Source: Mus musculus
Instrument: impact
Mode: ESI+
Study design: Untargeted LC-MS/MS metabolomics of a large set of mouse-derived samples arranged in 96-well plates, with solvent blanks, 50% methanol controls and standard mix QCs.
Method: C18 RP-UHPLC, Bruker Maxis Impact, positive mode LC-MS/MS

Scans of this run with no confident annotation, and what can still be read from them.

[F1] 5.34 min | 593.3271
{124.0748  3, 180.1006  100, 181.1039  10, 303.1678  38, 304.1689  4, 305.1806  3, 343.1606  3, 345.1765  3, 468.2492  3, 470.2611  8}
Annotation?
[M+H]+ of C33H44N4O6; best candidate, uncertain: Urobilinogen, CCC1=C(C)C(Cc2[nH]c(Cc3[nH]c(CC4NC(=O)C(C)=C4CC)c(C)c3CCC(=O)O)c(CCC(=O)O)c2C)NC1=O.
Ranked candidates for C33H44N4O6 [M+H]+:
- Urobilinogen, CCC1=C(C)C(Cc2[nH]c(Cc3[nH]c(CC4NC(=O)C(C)=C4CC)c(C)c3CCC(=O)O)c(CCC(=O)O)c2C)NC1=O 0.65
- CCC1=C(C)C(Cc2[nH]c(Cc3[nH]c(CC4NC(=O)C(CC)=C4C)c(C)c3CCC(=O)O)c(CCC(=O)O)c2C)NC1=O 0.06
- none of these 0.29
Annotated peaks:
- 303.1678 C17H23N2O3+
- 180.1006 C10H14NO2+

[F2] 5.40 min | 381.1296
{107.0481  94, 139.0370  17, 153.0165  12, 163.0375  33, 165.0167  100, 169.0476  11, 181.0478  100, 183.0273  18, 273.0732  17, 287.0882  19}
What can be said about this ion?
Likely formula C22H20O6 ([M+H]+, ion C22H21O6+). This scan alone may not settle the call.
Ranked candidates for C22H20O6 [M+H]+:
- O=C(CCc1ccc(O)cc1)c1c(O)cc(O)c(Cc2ccccc2O)c1O (in silico) 0.16
- CC(=O)c1c(O)c(Cc2ccccc2O)c(O)c(Cc2ccccc2O)c1O 0.04
- none of these 0.80
Annotated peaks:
- 287.0882 C16H15O5+ loss of C6H6O
- 273.0732 C15H13O5+
- 183.0273 C8H7O5+
- 181.0478 C9H9O4+
- 169.0476 C8H9O4+
- 165.0167 C8H5O4+
- 163.0375 C9H7O3+
- 153.0165 C7H5O4+
- 139.0370 C7H7O3+
- 107.0481 C7H7O+

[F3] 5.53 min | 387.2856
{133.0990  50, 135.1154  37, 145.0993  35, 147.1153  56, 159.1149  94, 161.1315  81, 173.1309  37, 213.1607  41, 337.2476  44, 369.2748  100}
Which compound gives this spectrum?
[M+H-2H2O]+ of C25H42O5; probably COC(=O)CCC(C)C1CCC2C3C(O)C(O)C4CC(O)CCC4(C)C3CCC12C or a near isomer.
Ranked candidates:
- COC(=O)CCC(C)C1CCC2C3C(O)C(O)C4CC(O)CCC4(C)C3CCC12C as [M+H-2H2O]+ 0.23
- COC(=O)CCC(C)C1CCC2C3C(O)CC4(O)CC(O)CCC4(C)C3CCC12C as [M+H-2H2O]+ 0.08
- COC(=O)CCC(C)C1CCC2C3CC(=O)C4CC(O)CCC4(C)C3CCC12C as [M+H-H2O]+ 0.04
- none of these 0.65
Annotated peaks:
- 369.2748 C25H37O2+ loss of H2O
- 337.2476 C24H33O+ loss of CH6O2
- 213.1607 C16H21+
- 173.1309 C13H17+
- 161.1315 C12H17+
- 159.1149 C12H15+
- 147.1153 C11H15+
- 145.0993 C11H13+
- 135.1154 C10H15+
- 133.0990 C10H13+

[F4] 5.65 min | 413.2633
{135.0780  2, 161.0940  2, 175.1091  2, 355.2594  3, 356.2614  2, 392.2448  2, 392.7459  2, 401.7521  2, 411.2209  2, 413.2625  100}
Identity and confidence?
Tentative composition C24H38NaO4+.
Ranked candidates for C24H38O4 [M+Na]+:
- 3beta,12alpha-Dihydroxychol-5-en-24-oic Acid, CC(CCC(=O)O)C1CCC2C3CC=C4CC(O)CCC4(C)C3CC(O)C12C 0.05
- CC(CCC(=O)O)C1CCC2C3CC(=O)C4CC(O)CCC4(C)C3CCC12C 0.04
- Apocholic acid, CC(CCC(=O)O)C1CCC2=C3CCC4CC(O)CCC4(C)C3CC(O)C21C 0.04
- none of these 0.87

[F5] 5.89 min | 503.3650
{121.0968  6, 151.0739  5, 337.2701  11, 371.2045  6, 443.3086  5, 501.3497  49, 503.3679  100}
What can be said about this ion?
Tentative composition C31H51O5+. This scan alone may not settle the call.

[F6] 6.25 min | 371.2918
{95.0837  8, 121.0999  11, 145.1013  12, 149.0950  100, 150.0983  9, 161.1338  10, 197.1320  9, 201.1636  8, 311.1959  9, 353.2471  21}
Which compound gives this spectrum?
Tentative composition C25H39O2+.
Annotated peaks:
- 201.1636 C15H21+
- 197.1320 C15H17+
- 149.0950 C10H13O+
- 145.1013 C11H13+
- 121.0999 C9H13+
- 95.0837 C7H11+

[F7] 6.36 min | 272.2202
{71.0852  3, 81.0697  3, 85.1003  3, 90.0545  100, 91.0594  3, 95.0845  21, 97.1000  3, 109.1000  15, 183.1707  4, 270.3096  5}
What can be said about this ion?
[M+H]+ of C15H29NO3; probably 2-(dodecanoylamino)propanoic acid, CCCCCCCCCCCC(=O)NC(C)C(=O)O or a near isomer. Class: Carboxylic acids and derivatives.
Ranked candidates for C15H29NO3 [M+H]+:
- 2-(dodecanoylamino)propanoic acid, CCCCCCCCCCCC(=O)NC(C)C(=O)O 0.41
- N-Dodecanoyl-N-methylglycine, CCCCCCCCCCCC(=O)N(C)CC(=O)O 0.17
- none of these 0.42
Annotated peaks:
- 109.1000 C8H13+
- 95.0845 C7H11+
- 90.0545 C3H8NO2+

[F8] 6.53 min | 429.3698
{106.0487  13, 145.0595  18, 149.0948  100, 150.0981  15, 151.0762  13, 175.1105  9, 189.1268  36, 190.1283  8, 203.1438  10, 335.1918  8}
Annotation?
Tentative composition C29H49O2+.
Annotated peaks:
- 189.1268 C13H17O+
- 175.1105 C12H15O+
- 149.0948 C10H13O+

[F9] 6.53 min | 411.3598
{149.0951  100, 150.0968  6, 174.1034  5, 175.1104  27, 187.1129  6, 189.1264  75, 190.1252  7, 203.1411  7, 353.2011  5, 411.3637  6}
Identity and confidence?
[M+H]+ of C29H46O; a weak lead is CC(C)=CCCC(C)CCCC(C)=CCCC1(C)CCc2cc(C)c(C)c(C)c2O1 or something close to it.
Ranked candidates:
- CC(C)=CCCC(C)CCCC(C)=CCCC1(C)CCc2cc(C)c(C)c(C)c2O1 as [M+H]+ 0.09
- CC(C)=CCCC(C)CCCC(C)CCCC1(C)CCc2c(C)c(O)c(C)c(C)c2O1 as [M+H-H2O]+ 0.06
- CC(C)=CCCC(C)CCCC(C)=CCCC1(C)CCc2c(C)cc(C)c(C)c2O1 as [M+H]+ (in silico) 0.03
- none of these 0.82
Annotated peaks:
- 411.3637 C29H47O+ precursor
- 203.1411 C14H19O+
- 189.1264 C13H17O+
- 175.1104 C12H15O+
- 149.0951 C10H13O+

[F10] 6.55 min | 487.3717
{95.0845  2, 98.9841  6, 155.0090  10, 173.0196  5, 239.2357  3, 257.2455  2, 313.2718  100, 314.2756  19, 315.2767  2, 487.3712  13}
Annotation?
Tentative composition C29H52NaO4+. This ion alone may not settle the call.
Annotated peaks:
- 487.3712 C29H52NaO4+ precursor
- 313.2718 C19H37O3+

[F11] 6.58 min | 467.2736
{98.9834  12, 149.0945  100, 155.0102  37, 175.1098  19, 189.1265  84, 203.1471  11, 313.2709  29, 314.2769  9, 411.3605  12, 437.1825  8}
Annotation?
The ion is C22H44O8P+. This scan alone may not settle the call.
Annotated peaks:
- 313.2709 C19H37O3+
- 189.1265 C13H17O+
- 175.1098 C12H15O+
- 149.0945 C10H13O+
- 98.9834 H4O4P+

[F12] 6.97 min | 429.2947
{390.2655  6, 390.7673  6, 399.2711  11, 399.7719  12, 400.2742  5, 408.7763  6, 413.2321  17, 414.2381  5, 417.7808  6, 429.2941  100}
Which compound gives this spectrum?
Tentative composition C25H42NaO4+. This ion alone may not settle the call.

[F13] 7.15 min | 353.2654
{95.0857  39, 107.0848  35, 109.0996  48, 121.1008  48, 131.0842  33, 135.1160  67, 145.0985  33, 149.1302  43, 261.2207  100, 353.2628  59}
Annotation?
Tentatively the lipid MG 18:3 (C21H36O4, [M+H]+).
Annotated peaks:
- 353.2628 C21H37O4+ precursor
- 261.2207 C18H29O+ loss of C3H8O3
- 149.1302 C11H17+
- 145.0985 C11H13+
- 135.1160 C10H15+
- 131.0842 C10H11+
- 121.1008 C9H13+
- 109.0996 C8H13+
- 107.0848 C8H11+
- 95.0857 C7H11+

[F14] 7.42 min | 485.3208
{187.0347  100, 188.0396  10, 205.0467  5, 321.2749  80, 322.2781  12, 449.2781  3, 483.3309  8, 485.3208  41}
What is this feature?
Tentative composition C28H46NaO5+.
Annotated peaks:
- 485.3208 C28H46NaO5+ precursor
- 187.0347 C9H8NaO3+

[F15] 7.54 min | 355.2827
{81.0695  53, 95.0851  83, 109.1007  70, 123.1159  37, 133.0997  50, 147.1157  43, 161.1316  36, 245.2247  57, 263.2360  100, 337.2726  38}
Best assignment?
Likely formula C21H38O4 ([M+H]+, ion C21H39O4+).
Annotated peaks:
- 337.2726 C21H37O3+ loss of H2O
- 263.2360 C18H31O+ loss of C3H8O3
- 245.2247 C18H29+
- 161.1316 C12H17+
- 147.1157 C11H15+
- 133.0997 C10H13+
- 123.1159 C9H15+
- 109.1007 C8H13+
- 95.0851 C7H11+
- 81.0695 C6H9+

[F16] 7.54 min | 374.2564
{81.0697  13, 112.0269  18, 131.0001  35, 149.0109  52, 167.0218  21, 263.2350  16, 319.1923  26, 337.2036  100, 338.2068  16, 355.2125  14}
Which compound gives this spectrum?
Low-mass fragments fit 81.0697 C6H9+.

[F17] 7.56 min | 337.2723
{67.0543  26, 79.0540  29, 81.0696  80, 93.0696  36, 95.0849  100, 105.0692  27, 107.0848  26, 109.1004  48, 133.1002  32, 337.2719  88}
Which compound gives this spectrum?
Tentatively the lipid MG 18:2 (C21H38O4, [M+H-H2O]+).
Annotated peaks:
- 337.2719 C21H37O3+ precursor
- 133.1002 C10H13+
- 109.1004 C8H13+
- 107.0848 C8H11+
- 105.0692 C8H9+
- 95.0849 C7H11+
- 93.0696 C7H9+
- 81.0696 C6H9+
- 79.0540 C6H7+
- 67.0543 C5H7+

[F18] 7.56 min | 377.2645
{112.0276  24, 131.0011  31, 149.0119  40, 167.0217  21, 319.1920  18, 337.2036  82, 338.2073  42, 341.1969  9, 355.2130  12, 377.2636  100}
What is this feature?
The ion is C21H38NaO4+. This ion alone may not settle the call. Some main peaks are unassigned, so the spectrum may be mixed.

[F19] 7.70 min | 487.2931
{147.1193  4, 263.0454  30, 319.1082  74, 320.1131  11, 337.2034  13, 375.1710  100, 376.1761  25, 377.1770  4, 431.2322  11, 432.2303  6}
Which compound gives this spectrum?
[M+H]+ of C29H43O4P; best candidate, uncertain: CC(C)(C)c1cc2c(c(C(C)(C)C)c1)OP(=O)(O)Oc1c(cc(C(C)(C)C)cc1C(C)(C)C)C2.
Ranked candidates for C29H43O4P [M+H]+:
- CC(C)(C)c1cc2c(c(C(C)(C)C)c1)OP(=O)(O)Oc1c(cc(C(C)(C)C)cc1C(C)(C)C)C2 0.52
- CC(C)(C)c1ccc2c(C(C)(C)C)c1Cc1c(C(C)(C)C)ccc(c1C(C)(C)C)OP(=O)(O)O2 0.04
- COP1(=O)Oc2c(cc(C(C)(C)C)cc2C(C)(C)C)-c2cc(C(C)(C)C)cc(C(C)(C)C)c2O1 0.04
- CC(C)(C)c1cc2c(c(C(C)(C)C)c1)Cc1c(cc(C(C)(C)C)cc1C(C)(C)C)OP(=O)(O)O2 0.04
- none of these 0.36
Annotated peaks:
- 431.2322 C25H36O4P+ loss of C4H8
- 375.1710 C21H28O4P+
- 319.1082 C17H20O4P+

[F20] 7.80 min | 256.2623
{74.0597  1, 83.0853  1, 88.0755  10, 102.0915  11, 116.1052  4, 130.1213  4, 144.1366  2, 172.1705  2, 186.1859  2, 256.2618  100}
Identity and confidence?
[M+H]+ of C16H33NO; a weak lead is Palmitamide, CCCCCCCCCCCCCCCC(N)=O or something close to it. Class: Fatty Acyls.
Ranked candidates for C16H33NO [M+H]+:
- Palmitamide, CCCCCCCCCCCCCCCC(N)=O 0.48
- N-methylpentadecanamide, CCCCCCCCCCCCCCC(=O)NC 0.05
- none of these 0.47
Annotated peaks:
- 256.2618 C16H34NO+ precursor
- 144.1366 C8H18NO+
- 130.1213 C7H16NO+
- 116.1052 C6H14NO+
- 102.0915 C5H12NO+
- 88.0755 C4H10NO+
- 83.0853 C6H11+
- 74.0597 C3H8NO+

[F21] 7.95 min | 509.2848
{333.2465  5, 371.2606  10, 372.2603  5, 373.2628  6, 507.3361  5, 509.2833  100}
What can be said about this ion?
Tentative composition C29H42NaO6+. This ion alone may not settle the call.

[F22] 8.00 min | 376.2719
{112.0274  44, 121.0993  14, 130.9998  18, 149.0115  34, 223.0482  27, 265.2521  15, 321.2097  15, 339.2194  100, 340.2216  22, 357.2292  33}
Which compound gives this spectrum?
No confident match or formula.

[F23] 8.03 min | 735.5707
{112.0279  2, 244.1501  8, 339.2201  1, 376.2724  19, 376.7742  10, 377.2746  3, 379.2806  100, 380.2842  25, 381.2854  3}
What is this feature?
Tentative composition C42H80NaO8+. This scan alone may not settle the call.

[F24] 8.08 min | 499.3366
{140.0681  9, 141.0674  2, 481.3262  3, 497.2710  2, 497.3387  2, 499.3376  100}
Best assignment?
Tentative composition C29H48NaO5+. This scan alone may not settle the call.

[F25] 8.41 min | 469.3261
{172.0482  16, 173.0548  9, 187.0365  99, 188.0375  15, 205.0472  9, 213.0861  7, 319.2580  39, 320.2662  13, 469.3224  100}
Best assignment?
Ranked ion formulas (unconfirmed): C23H50O7P+ 0.12.

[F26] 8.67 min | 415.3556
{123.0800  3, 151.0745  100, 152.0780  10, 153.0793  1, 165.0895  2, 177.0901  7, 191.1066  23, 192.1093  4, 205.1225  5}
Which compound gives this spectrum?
Likely formula C28H46O2 ([M+H]+, ion C28H47O2+).
Ranked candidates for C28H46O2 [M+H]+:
- CC(C)=CCCC(C)CCCC(C)CCCC1(C)CCc2cc(O)c(C)c(C)c2O1 0.19
- CC(C)=CCCC(C)CCCC(C)CCCC1(C)CCc2c(C)c(O)cc(C)c2O1 0.13
- none of these 0.68
Annotated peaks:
- 205.1225 C13H17O2+
- 191.1066 C12H15O2+
- 177.0901 C11H13O2+
- 151.0745 C9H11O2+

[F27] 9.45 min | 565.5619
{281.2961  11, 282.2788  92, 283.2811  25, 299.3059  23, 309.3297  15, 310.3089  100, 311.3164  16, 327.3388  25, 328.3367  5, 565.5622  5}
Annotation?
[M+H]+ of C36H72N2O2; probably N-[2-(hexadecanoylamino)ethyl]octadecanamide, CCCCCCCCCCCCCCCCCC(=O)NCCNC(=O)CCCCCCCCCCCCCCC or a near isomer.
Ranked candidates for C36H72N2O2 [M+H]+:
- N-[2-(hexadecanoylamino)ethyl]octadecanamide, CCCCCCCCCCCCCCCCCC(=O)NCCNC(=O)CCCCCCCCCCCCCCC 0.73
- none of these 0.27
Annotated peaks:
- 565.5622 C36H73N2O2+ precursor
- 310.3089 C20H40NO+
- 299.3059 C18H39N2O+
- 282.2788 C18H36NO+
- 281.2961 C18H37N2+

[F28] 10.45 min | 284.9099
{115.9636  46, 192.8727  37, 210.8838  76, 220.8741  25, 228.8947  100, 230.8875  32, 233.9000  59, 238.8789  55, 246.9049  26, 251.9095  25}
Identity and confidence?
Likely inorganic or metal-containing ion.

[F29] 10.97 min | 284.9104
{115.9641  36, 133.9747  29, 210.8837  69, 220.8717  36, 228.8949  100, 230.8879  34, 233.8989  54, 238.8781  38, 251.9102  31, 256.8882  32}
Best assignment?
Likely inorganic or metal-containing ion.

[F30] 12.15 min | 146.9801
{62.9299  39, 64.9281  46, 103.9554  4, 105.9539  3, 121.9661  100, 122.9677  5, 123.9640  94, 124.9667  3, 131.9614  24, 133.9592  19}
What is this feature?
Likely inorganic or metal-containing ion.
